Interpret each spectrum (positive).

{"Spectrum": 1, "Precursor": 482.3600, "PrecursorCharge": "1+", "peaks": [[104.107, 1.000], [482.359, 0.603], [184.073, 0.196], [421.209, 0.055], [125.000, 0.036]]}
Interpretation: Likely the lipid LPC O-16:0 (C24H52NO6P, [M+H]+). Confidence 0.83. Retention 8.4 min.
Annotated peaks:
  104.107 C5H14NO+
  184.073 C5H15NO4P+
  482.359 C24H53NO6P+ (precursor)

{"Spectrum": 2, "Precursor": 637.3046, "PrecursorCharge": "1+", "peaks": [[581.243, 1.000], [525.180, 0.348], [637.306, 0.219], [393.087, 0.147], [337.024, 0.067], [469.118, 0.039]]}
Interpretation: Mass differences fit C4H8 to 581.243. Ranked ion formulas (unconfirmed): C29H49O15+, score 0.52. The first would be C29H48O15 as [M+H]+. Under C29H49O15+: fragments: 581.243 C25H41O15+, 525.180 C21H33O15+, 393.087 C11H21O15+, 337.024 C7H13O15+. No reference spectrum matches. Retention 8.5 min.

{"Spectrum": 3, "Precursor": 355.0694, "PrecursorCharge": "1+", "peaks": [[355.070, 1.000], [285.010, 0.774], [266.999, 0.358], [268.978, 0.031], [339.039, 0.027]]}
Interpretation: Reads as siloxane background ion. Confidence 0.95. Retention 8.6 min.

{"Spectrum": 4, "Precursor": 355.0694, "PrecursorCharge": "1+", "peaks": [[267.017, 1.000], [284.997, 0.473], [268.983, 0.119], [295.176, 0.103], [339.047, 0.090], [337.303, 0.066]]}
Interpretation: Reads as siloxane background ion. This scan alone may not settle the call. Confidence 0.93. Retention 8.6 min.

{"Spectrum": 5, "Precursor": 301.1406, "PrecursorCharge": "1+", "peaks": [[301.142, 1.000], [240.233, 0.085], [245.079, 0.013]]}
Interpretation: Best ion formula, uncertain: C16H22NaO4+. This scan alone may not settle the call. Retention 8.7 min.

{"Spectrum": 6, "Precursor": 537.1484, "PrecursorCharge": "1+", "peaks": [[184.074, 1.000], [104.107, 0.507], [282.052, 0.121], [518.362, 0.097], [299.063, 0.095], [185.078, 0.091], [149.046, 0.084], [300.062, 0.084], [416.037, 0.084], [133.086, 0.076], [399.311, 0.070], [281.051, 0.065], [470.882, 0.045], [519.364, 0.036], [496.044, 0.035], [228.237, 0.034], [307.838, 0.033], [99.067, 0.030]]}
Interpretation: Small ions: 149.046 C6H5N4O+, 133.086 C6H13O3+, 104.107 C5H14NO+. Possible markers: 104.107 (choline). Formula: undetermined. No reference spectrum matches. Retention 8.8 min.

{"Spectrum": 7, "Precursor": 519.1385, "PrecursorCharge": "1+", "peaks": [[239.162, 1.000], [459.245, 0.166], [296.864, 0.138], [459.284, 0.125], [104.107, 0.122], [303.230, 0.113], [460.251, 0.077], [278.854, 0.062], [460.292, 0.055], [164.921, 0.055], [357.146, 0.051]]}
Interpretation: Reads as siloxane background ion. This scan alone may not settle the call. Confidence 0.93. Retention 8.8 min.

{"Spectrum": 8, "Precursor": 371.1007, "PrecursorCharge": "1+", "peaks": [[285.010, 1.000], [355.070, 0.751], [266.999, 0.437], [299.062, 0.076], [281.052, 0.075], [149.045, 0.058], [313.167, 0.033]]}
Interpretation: Reads as siloxane background ion. This scan alone may not settle the call. Confidence 0.93. Retention 8.8 min.

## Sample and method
Organism: Homo sapiens
MS platform: LTQ Velos ETD
Sample: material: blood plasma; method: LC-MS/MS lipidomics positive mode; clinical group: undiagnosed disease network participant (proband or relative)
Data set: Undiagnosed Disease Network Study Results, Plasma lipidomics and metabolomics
